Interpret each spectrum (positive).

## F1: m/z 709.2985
184.0138 : 46 "C9H5NaO3+•", 202.0225 : 15 "C9H7NaO4+•", 279.1931 : 22 "C15H28NaO3+"
295.0938 : 37 "C16H16NaO4+", 337.1410 : 36 "C19H22NaO4+", 507.2740 : 40 "C31H39O6+"
508.2794 : 59, 509.2809 : 18, 538.1569 : 13 "C30H27NaO8+•"
709.2982 : 100 "precursor"
Identity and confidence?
Likely formula C40H46O10 ([M+Na]+, ion C40H46NaO10+). A better scan would help confirm this. Eluted at 462 s.

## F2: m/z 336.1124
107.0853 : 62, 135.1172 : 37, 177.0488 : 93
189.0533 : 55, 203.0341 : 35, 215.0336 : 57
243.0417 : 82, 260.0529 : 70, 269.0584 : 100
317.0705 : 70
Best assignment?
Small ions: 135.1172 C10H15+, 107.0853 C8H11+. Eluted at 423 s.

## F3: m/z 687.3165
107.0851 : 4 "C8H11+", 135.1165 : 26 "C10H15+", 136.1202 : 4
153.1271 : 49 "C10H17O+", 154.1305 : 6, 163.0387 : 27 "C9H7O3+"
164.0425 : 3, 203.0338 : 100 "C11H7O4+", 204.0372 : 13
215.0338 : 9 "C12H7O4+"
What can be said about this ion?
Tentative composition C40H47O10+. Eluted at 465 s.

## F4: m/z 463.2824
81.0696 : 4 "C6H9+", 95.0859 : 7 "C7H11+", 98.9845 : 9 "H4O4P+"
109.1011 : 6 "C8H13+", 127.0144 : 12 "C2H8O4P+", 155.0094 : 9 "C3H8O5P+"
183.0416 : 9 "C5H12O5P+", 263.2383 : 5, 337.2737 : 100 "C21H37O3+"
338.2775 : 29
What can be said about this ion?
Tentatively CCCCCC=CCC=CCCCCCCCC(=O)OCC(O)COP(=O)(O)OCC or a related isomer (C23H43O7P, [M+H]+). Eluted at 449 s.
Possible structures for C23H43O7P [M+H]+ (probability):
0.41 CCCCCC=CCC=CCCCCCCCC(=O)OCC(O)COP(=O)(O)OCC
0.05 CCCCCC=CCC=CCCCCCCCC(=O)OC(CO)COP(=O)(O)OCC (in silico)
0.54 other

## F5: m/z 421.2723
98.9839 : 31 "H4O4P+", 155.0108 : 100 "C3H8O5P+", 156.0130 : 4
183.0415 : 61 "C5H12O5P+", 184.0453 : 4, 283.0930 : 8
284.0958 : 3, 389.0885 : 7, 419.1419 : 3
419.2196 : 42
What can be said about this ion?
Tentative composition C21H42O6P+. This ion alone may not settle the call. Eluted at 472 s.

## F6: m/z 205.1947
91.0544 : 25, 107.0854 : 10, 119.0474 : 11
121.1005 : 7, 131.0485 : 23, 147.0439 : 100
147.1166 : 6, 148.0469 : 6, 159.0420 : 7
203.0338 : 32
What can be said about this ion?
Tentative composition C15H25+. Much of the strong signal is not assigned to this ion. Eluted at 424 s.

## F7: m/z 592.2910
135.1174 : 27 "C10H15+", 153.1274 : 16 "C10H17O+", 163.0384 : 91 "C9H7O3+"
189.0548 : 100 "C11H9O3+", 201.0524 : 13, 219.0633 : 21
242.0546 : 26, 243.1026 : 56, 261.1125 : 72 "C15H17O4+"
435.2170 : 30 "C27H31O5+"
What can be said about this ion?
Tentative composition C34H42NO8+. This ion alone may not settle the call. Eluted at 459 s.

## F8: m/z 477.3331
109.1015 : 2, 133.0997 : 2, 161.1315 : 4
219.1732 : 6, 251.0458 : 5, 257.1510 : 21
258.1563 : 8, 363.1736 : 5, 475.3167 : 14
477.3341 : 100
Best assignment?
Likely formula C30H46O3 ([M+Na]+, ion C30H46NaO3+). Eluted at 506 s.

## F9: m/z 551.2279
189.0546 : 13 "C11H9O3+", 212.1086 : 6, 219.0652 : 100 "C12H11O4+"
220.0684 : 15, 233.0795 : 5 "C13H13O4+", 243.0988 : 5
268.1700 : 18, 273.1121 : 10 "C16H17O4+", 291.1209 : 16
292.1292 : 5
Identity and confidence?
Tentative composition C31H35O9+. Eluted at 445 s.

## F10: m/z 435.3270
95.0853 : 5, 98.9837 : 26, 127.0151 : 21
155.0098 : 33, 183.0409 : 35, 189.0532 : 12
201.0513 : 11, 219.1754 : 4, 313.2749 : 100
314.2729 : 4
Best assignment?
Tentative composition C30H43O2+. This ion alone may not settle the call. Much of the strong signal is not assigned to this ion. Eluted at 472 s.

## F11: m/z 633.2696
135.1165 : 10 "C10H15+", 153.1272 : 29 "C10H17O+", 189.0545 : 43 "C11H9O3+"
190.0580 : 6, 203.0339 : 100 "C11H7O4+", 204.0372 : 13
215.0338 : 7 "C12H7O4+", 243.1015 : 21 "C15H15O3+", 261.1123 : 30 "C15H17O4+"
262.1159 : 6
Which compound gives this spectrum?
Tentative composition C36H41O10+. Eluted at 421 s.
Possible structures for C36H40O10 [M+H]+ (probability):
0.13 COc1ccc2ccc(=O)oc2c1CC(O)C(C)(C)OC(CCC(C)=CCOc1c2ccoc2cc2oc(=O)ccc12)C(C)(C)O (in silico)
0.87 other

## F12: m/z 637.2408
212.0445 : 100 "C11H9NaO3+•", 230.0545 : 22 "C11H11NaO4+•", 265.0833 : 25 "C15H14NaO3+"
266.0906 : 59 "C15H15NaO3+•", 267.0965 : 16, 281.0780 : 16 "C15H14NaO4+"
435.2148 : 45, 436.2212 : 65, 437.2254 : 18
637.2406 : 73 "precursor"
What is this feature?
Tentative composition C36H38NaO9+. Eluted at 467 s.

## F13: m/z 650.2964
135.1165 : 11 "C10H15+", 153.1274 : 31 "C10H17O+", 189.0546 : 31 "C11H9O3+"
203.0339 : 100 "C11H7O4+", 204.0372 : 14, 240.0030 : 16
243.1019 : 26 "C15H15O3+", 261.1117 : 30 "C15H17O4+", 283.0944 : 56
484.1136 : 42
What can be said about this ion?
Likely formula C36H40O10 ([M+NH4]+, ion C36H44NO10+). Eluted at 422 s.

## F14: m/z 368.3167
70.0644 : 6 "C4H8N+", 88.0759 : 34 "C4H10NO+", 106.0860 : 100 "C4H12NO2+"
107.0867 : 7, 109.1008 : 4 "C8H13+", 307.2649 : 29
308.2667 : 7, 350.3052 : 21 "C22H40NO2+", 351.3134 : 6
368.3187 : 10 "precursor"
Best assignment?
Tentatively the lipid FA 18:2 amide of diethanolamine (C22H41NO3, [M+H]+). Eluted at 453 s.

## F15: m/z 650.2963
135.1168 : 9 "C10H15+", 153.1272 : 27 "C10H17O+", 189.0544 : 27 "C11H9O3+"
203.0337 : 100 "C11H7O4+", 204.0374 : 13, 240.0026 : 15
243.1013 : 23 "C15H15O3+", 261.1124 : 27 "C15H17O4+", 283.0941 : 54
484.1133 : 40
What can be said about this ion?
Likely formula C36H40O10 ([M+NH4]+, ion C36H44NO10+). Eluted at 424 s.

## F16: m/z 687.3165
107.0848 : 7 "C8H11+", 135.1161 : 34 "C10H15+", 136.1200 : 5
153.1272 : 86 "C10H17O+", 154.1302 : 10, 163.0388 : 54 "C9H7O3+"
203.0339 : 100 "C11H7O4+", 204.0376 : 12, 215.0333 : 11 "C12H7O4+"
297.1483 : 8 "C19H21O3+"
Which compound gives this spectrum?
Tentative composition C40H47O10+. Eluted at 462 s.

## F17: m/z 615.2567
153.1272 : 47 "C10H17O+", 189.0550 : 79 "C11H9O3+", 203.0340 : 100 "C11H7O4+"
212.0445 : 19 "C11H9NaO3+•", 243.1014 : 27 "C15H15O3+", 261.1122 : 65 "C15H17O4+"
283.0943 : 41 "C15H16NaO4+", 301.1053 : 43, 453.2260 : 23
615.2576 : 85 "precursor"
Annotation?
Likely formula C34H40O9 ([M+Na]+, ion C34H40NaO9+). A better scan would help confirm this. Eluted at 420 s.

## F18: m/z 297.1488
93.0692 : 21 "C7H9+", 107.0862 : 25 "C8H11+", 119.0490 : 15 "C8H7O+"
147.0458 : 13, 163.0394 : 100 "C9H7O3+", 164.0421 : 14
175.0397 : 59, 189.0529 : 14, 199.0395 : 30 "C12H7O3+"
213.0544 : 15 "C13H9O3+"
Annotation?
Ion formula C19H21O3+; adduct and structure open. A better scan would help confirm this. Eluted at 423 s.

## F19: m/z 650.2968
135.1166 : 11 "C10H15+", 153.1272 : 33 "C10H17O+", 189.0545 : 42 "C11H9O3+"
203.0339 : 100 "C11H7O4+", 204.0372 : 13, 242.0549 : 15
243.1017 : 27 "C15H15O3+", 261.1121 : 36 "C15H17O4+", 283.0942 : 27
454.2331 : 13 "C27H34O6+•"
What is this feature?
Likely formula C36H40O10 ([M+NH4]+, ion C36H44NO10+). A better scan would help confirm this. Eluted at 429 s.

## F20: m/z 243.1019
103.0554 : 11, 115.0530 : 10, 131.0484 : 100 "C9H7O+"
145.0657 : 9, 159.0432 : 19 "C10H7O2+", 173.0618 : 13
185.0603 : 9 "C12H9O2+", 189.0534 : 52 "C11H9O3+", 190.0590 : 8
213.0567 : 15
What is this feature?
Tentative composition C15H15O3+. This ion alone may not settle the call. Eluted at 452 s.

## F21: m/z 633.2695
153.1274 : 34 "C10H17O+", 189.0550 : 45 "C11H9O3+", 203.0338 : 100 "C11H7O4+"
204.0372 : 14, 243.1020 : 18 "C15H15O3+", 255.0995 : 13
261.1125 : 36 "C15H17O4+", 283.0948 : 24 "C17H15O4+", 435.2129 : 21
436.2200 : 14
What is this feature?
Tentative composition C36H41O10+. Eluted at 494 s.
Possible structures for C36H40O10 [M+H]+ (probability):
0.13 COc1ccc2ccc(=O)oc2c1CC(O)C(C)(C)OC(CCC(C)=CCOc1c2ccoc2cc2oc(=O)ccc12)C(C)(C)O (in silico)
0.87 other

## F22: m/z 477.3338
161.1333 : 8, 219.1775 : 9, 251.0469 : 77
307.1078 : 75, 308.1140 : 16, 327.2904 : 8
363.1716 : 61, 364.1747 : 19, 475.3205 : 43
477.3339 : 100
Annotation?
Tentative composition C30H46NaO3+. A better scan would help confirm this. Eluted at 502 s.

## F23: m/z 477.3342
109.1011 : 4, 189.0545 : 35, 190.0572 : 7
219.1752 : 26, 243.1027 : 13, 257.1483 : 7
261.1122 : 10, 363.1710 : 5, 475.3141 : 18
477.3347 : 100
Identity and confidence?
Tentative composition C30H46NaO3+. A better scan would help confirm this. Eluted at 508 s.

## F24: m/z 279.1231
131.0480 : 53 "C9H7O+", 132.0505 : 6, 147.0349 : 9
159.0422 : 12, 177.0490 : 11, 186.0539 : 5
189.0549 : 100 "C11H9O3+", 190.0577 : 9, 219.1768 : 10
263.0764 : 5
What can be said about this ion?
Tentative composition C15H19O5+. This ion alone may not settle the call. Eluted at 438 s.

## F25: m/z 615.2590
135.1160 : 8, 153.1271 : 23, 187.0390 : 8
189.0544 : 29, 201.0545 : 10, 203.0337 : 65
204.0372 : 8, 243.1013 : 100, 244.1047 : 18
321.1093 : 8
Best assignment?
Small ions: 153.1271 C10H17O+, 135.1160 C10H15+. Eluted at 467 s.

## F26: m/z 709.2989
184.0133 : 46 "C9H5NaO3+•", 202.0237 : 14 "C9H7NaO4+•", 279.1926 : 18 "C15H28NaO3+"
295.0936 : 16 "C16H16NaO4+", 337.1416 : 48, 338.1442 : 13
507.2718 : 38, 508.2793 : 67, 509.2825 : 20
709.2980 : 100 "precursor"
What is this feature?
Tentative composition C40H46NaO10+. A better scan would help confirm this. Eluted at 461 s.

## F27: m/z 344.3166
88.0758 : 44 "C4H10NO+", 106.0859 : 100 "C4H12NO2+", 109.0993 : 5
283.2650 : 60, 284.2672 : 13, 326.3056 : 28 "C20H40NO2+"
327.3094 : 5
What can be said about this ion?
[M+H]+ of C20H41NO3; probably N,N-bis(2-hydroxyethyl)hexadecanamide, CCCCCCCCCCCCCCCC(=O)N(CCO)CCO or a near isomer. Likely class: Fatty Acyls. Eluted at 472 s.
Possible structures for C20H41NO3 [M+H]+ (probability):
0.78 N,N-bis(2-hydroxyethyl)hexadecanamide, CCCCCCCCCCCCCCCC(=O)N(CCO)CCO
0.22 other

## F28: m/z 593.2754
135.1174 : 21 "C10H15+", 153.1271 : 26 "C10H17O+", 163.0388 : 49 "C9H7O3+"
189.0543 : 100 "C11H9O3+", 190.0581 : 15, 219.0654 : 10 "C12H11O4+"
243.1012 : 44 "C15H15O3+", 244.1053 : 9, 261.1126 : 86 "C15H17O4+"
262.1170 : 16
What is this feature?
Tentative composition C34H41O9+. Eluted at 418 s.

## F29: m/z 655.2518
212.0446 : 20 "C11H9NaO3+•", 240.0031 : 25, 241.0474 : 14 "C12H10NaO4+"
283.0945 : 94 "C15H16NaO4+", 284.0990 : 22, 336.1124 : 16 "C22H17NaO2+•"
454.2324 : 15, 484.1133 : 66 "C26H21NaO8+•", 485.1188 : 30
655.2518 : 100 "precursor"
Best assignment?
Likely formula C36H40O10 ([M+Na]+, ion C36H40NaO10+). Eluted at 419 s.
Possible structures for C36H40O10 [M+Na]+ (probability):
0.15 COc1ccc2ccc(=O)oc2c1CC1OC2(C=Cc3c(cc4occc4c3OCC=C(C)CCC(O)C(C)(C)O)O2)OC1(C)C (in silico)
0.85 other

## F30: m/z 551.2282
189.0542 : 25 "C11H9O3+", 191.1443 : 10, 219.0656 : 100 "C12H11O4+"
220.0684 : 18, 241.0705 : 6 "C11H13O6+", 243.1016 : 9 "C15H15O3+"
261.1143 : 5, 273.1117 : 8 "C16H17O4+", 291.1232 : 31 "C16H19O5+"
292.1258 : 7
What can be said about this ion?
Tentative composition C31H35O9+. Eluted at 439 s.

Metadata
Source given for the study: food metagenome
Instrument: maXis
Method: dilution 1x
Extract: ethanol
Study: GFOP - Food - Plate16 fruit/veg
MassIVE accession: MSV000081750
